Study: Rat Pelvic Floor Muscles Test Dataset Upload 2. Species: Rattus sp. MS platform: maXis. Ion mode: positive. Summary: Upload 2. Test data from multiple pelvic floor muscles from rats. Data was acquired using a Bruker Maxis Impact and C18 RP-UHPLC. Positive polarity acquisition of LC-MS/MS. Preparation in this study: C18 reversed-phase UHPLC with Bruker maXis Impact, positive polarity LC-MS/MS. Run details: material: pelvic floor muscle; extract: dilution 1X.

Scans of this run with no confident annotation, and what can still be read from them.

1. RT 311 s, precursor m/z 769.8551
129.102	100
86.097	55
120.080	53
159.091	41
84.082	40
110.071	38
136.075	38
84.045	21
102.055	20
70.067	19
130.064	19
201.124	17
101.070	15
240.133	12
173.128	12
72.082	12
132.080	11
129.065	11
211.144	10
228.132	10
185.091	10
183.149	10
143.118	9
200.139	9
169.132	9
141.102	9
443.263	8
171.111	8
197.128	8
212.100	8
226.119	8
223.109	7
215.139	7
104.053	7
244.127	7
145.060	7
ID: Fragments with one fitting formula: 159.091 C10H11N2+, 129.102 C6H13N2O+, 120.080 C8H10N+, 110.071 C5H8N3+, 84.045 C4H6NO+. Possible markers: 159.091 (tryptophan immonium), 120.080 (phenylalanine immonium), 110.071 (histidine immonium).

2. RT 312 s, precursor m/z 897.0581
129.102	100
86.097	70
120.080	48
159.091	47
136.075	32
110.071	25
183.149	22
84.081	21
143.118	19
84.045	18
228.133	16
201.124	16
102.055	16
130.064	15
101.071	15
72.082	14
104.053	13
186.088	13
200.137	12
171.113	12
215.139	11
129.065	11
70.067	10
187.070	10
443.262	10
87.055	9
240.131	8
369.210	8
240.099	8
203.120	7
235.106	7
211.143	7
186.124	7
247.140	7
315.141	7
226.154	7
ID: Fragments with one fitting formula: 159.091 C10H11N2+, 129.102 C6H13N2O+, 120.080 C8H10N+, 84.081 C5H10N+, 84.045 C4H6NO+. Possible markers: 159.091 (tryptophan immonium), 120.080 (phenylalanine immonium), 84.081 (lysine or pipecolate immonium).

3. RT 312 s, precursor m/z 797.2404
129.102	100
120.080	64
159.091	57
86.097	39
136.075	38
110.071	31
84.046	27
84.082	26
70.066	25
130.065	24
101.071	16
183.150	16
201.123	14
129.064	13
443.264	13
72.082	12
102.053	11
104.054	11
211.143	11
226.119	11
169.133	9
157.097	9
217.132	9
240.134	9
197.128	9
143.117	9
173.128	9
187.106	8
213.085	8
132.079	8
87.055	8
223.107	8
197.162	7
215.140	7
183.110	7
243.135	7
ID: Fragments with one fitting formula: 159.091 C10H11N2+, 130.065 C9H8N+, 129.102 C6H13N2O+, 120.080 C8H10N+, 101.071 C4H9N2O+. Possible markers: 159.091 (tryptophan immonium), 130.065 (indole methylene), 120.080 (phenylalanine immonium).

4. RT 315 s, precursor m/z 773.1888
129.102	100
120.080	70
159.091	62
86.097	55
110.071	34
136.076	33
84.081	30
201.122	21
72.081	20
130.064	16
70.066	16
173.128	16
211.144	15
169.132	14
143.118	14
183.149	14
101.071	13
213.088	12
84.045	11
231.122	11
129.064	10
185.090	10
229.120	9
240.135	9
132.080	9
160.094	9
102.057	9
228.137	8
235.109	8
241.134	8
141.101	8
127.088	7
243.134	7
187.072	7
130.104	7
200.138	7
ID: Fragments with one fitting formula: 173.128 C8H17N2O2+, 159.091 C10H11N2+, 136.076 C8H10NO+, 130.064 C9H8N+, 120.080 C8H10N+. Possible markers: 159.091 (tryptophan immonium), 136.076 (tyrosine immonium), 130.064 (indole methylene).

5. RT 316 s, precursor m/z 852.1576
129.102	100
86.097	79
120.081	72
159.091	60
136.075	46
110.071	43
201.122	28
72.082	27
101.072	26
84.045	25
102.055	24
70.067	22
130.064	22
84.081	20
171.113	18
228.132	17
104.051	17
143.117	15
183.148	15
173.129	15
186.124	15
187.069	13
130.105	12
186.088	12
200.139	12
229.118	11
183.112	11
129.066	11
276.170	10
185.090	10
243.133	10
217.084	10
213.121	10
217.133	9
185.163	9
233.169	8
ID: Fragments with one fitting formula: 159.091 C10H11N2+, 129.102 C6H13N2O+, 120.081 C8H10N+, 102.055 C4H8NO2+, 86.097 C5H12N+. Possible markers: 159.091 (tryptophan immonium), 120.081 (phenylalanine immonium), 86.097 (leucine or isoleucine immonium).

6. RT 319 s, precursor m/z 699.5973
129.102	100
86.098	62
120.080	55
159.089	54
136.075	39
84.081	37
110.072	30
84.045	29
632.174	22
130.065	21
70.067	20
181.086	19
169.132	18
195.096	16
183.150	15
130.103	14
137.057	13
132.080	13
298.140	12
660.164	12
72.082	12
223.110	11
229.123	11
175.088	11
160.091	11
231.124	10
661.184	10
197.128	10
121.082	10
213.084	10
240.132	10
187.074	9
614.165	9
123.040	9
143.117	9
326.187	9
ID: Fragments with one fitting formula: 130.065 C9H8N+, 129.102 C6H13N2O+, 120.080 C8H10N+, 84.081 C5H10N+, 84.045 C4H6NO+. Possible markers: 130.065 (indole methylene), 120.080 (phenylalanine immonium), 84.081 (lysine or pipecolate immonium).

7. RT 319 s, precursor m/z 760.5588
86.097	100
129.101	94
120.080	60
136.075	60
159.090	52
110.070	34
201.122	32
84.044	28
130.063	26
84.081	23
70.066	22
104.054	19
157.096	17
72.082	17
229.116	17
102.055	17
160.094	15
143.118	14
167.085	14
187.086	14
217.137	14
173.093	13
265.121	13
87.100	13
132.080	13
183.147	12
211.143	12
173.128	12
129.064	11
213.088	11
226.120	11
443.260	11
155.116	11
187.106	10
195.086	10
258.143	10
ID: Fragments with one fitting formula: 143.118 C7H15N2O+, 120.080 C8H10N+, 102.055 C4H8NO2+, 84.081 C5H10N+, 84.044 C4H6NO+. Possible markers: 120.080 (phenylalanine immonium), 84.081 (lysine or pipecolate immonium), 84.044 (glutamate or glutamine fragment).

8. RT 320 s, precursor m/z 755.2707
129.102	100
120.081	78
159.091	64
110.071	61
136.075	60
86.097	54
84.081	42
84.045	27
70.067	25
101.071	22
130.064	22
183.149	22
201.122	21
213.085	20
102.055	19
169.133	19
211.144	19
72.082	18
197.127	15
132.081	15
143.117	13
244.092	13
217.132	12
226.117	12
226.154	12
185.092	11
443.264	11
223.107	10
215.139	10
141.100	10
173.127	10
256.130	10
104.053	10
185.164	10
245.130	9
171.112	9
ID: Fragments with one fitting formula: 159.091 C10H11N2+, 120.081 C8H10N+, 110.071 C5H8N3+, 86.097 C5H12N+, 84.045 C4H6NO+. Possible markers: 159.091 (tryptophan immonium), 120.081 (phenylalanine immonium), 110.071 (histidine immonium).

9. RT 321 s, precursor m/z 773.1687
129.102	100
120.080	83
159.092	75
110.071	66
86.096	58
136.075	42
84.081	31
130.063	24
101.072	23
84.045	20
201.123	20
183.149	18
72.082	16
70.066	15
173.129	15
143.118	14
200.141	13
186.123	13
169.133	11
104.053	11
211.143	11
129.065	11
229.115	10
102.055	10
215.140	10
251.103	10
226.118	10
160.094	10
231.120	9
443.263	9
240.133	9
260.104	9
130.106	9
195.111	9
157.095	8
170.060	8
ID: Fragments with one fitting formula: 143.118 C7H15N2O+, 129.102 C6H13N2O+, 120.080 C8H10N+, 86.096 C5H12N+, 84.045 C4H6NO+. Possible markers: 120.080 (phenylalanine immonium), 86.096 (leucine or isoleucine immonium), 84.045 (glutamate or glutamine fragment).

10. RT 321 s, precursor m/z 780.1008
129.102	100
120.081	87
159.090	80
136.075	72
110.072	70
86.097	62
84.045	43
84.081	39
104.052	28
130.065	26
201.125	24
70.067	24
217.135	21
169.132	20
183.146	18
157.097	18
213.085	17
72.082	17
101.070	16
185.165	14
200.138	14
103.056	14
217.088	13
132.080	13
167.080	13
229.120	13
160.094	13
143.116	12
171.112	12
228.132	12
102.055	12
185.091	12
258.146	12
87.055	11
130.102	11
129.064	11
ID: Fragments with one fitting formula: 159.090 C10H11N2+, 129.102 C6H13N2O+, 120.081 C8H10N+, 86.097 C5H12N+, 84.081 C5H10N+. Possible markers: 159.090 (tryptophan immonium), 120.081 (phenylalanine immonium), 86.097 (leucine or isoleucine immonium).

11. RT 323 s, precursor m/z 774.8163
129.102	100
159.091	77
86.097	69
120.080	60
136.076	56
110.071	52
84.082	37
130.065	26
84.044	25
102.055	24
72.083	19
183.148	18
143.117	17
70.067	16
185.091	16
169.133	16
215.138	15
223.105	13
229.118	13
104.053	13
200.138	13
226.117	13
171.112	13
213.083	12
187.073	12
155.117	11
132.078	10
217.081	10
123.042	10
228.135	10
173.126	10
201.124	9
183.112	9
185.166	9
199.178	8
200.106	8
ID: Fragments with one fitting formula: 159.091 C10H11N2+, 136.076 C8H10NO+, 130.065 C9H8N+, 120.080 C8H10N+, 86.097 C5H12N+. Possible markers: 159.091 (tryptophan immonium), 136.076 (tyrosine immonium), 130.065 (indole methylene).

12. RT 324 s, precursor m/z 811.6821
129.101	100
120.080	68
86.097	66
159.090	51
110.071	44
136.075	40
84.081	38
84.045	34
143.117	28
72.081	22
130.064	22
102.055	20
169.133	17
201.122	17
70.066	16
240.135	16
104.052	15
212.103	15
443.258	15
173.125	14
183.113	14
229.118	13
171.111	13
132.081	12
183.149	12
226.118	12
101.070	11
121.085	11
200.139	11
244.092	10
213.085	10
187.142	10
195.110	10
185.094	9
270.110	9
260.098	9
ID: Fragments with one fitting formula: 120.080 C8H10N+, 110.071 C5H8N3+, 102.055 C4H8NO2+, 84.081 C5H10N+, 72.081 C4H10N+. Possible markers: 120.080 (phenylalanine immonium), 110.071 (histidine immonium), 84.081 (lysine or pipecolate immonium).

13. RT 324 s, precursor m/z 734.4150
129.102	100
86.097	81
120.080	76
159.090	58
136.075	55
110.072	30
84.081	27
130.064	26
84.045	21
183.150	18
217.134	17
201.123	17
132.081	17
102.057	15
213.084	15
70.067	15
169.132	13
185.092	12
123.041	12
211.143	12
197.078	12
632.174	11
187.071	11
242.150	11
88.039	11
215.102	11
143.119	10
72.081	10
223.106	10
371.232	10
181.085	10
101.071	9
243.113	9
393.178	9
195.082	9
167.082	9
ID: Fragments with one fitting formula: 132.081 C9H10N+, 130.064 C9H8N+, 129.102 C6H13N2O+, 120.080 C8H10N+, 84.081 C5H10N+. Possible markers: 130.064 (indole methylene), 120.080 (phenylalanine immonium), 84.081 (lysine or pipecolate immonium).

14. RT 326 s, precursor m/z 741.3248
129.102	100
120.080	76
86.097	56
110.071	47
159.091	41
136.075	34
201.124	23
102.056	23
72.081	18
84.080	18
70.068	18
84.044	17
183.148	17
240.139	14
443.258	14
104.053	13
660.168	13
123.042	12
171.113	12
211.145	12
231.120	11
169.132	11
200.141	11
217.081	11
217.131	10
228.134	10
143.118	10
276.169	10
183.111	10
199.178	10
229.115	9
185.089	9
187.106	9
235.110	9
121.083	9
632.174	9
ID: Fragments with one fitting formula: 159.091 C10H11N2+, 136.075 C8H10NO+, 129.102 C6H13N2O+, 120.080 C8H10N+, 86.097 C5H12N+. Possible markers: 159.091 (tryptophan immonium), 136.075 (tyrosine immonium), 120.080 (phenylalanine immonium).

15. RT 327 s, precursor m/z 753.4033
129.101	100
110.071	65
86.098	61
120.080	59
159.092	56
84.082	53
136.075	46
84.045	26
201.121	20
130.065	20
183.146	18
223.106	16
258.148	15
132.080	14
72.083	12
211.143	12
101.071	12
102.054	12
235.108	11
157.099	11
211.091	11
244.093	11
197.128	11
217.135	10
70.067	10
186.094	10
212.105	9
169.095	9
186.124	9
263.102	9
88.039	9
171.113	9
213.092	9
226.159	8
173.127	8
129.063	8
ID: Fragments with one fitting formula: 159.092 C10H11N2+, 132.080 C9H10N+, 130.065 C9H8N+, 120.080 C8H10N+, 84.045 C4H6NO+. Possible markers: 159.092 (tryptophan immonium), 130.065 (indole methylene), 120.080 (phenylalanine immonium).

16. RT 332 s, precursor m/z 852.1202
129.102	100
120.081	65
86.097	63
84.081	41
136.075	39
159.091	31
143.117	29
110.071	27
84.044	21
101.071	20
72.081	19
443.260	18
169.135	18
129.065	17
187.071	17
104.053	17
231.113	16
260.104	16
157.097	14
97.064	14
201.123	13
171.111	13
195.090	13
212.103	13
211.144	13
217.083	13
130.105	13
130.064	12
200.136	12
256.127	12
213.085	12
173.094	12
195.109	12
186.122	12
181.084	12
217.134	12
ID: Fragments with one fitting formula: 159.091 C10H11N2+, 120.081 C8H10N+, 101.071 C4H9N2O+, 86.097 C5H12N+, 84.044 C4H6NO+. Possible markers: 159.091 (tryptophan immonium), 120.081 (phenylalanine immonium), 86.097 (leucine or isoleucine immonium).

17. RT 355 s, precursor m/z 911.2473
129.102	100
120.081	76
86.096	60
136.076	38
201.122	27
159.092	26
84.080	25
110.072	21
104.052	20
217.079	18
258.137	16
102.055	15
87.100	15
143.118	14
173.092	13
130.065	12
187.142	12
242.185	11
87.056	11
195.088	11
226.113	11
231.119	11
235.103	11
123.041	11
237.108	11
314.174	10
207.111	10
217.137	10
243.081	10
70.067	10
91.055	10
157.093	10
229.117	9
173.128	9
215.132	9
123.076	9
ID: Fragments with one fitting formula: 136.076 C8H10NO+, 129.102 C6H13N2O+, 120.081 C8H10N+, 86.096 C5H12N+, 84.080 C5H10N+. Possible markers: 136.076 (tyrosine immonium), 120.081 (phenylalanine immonium), 86.096 (leucine or isoleucine immonium).
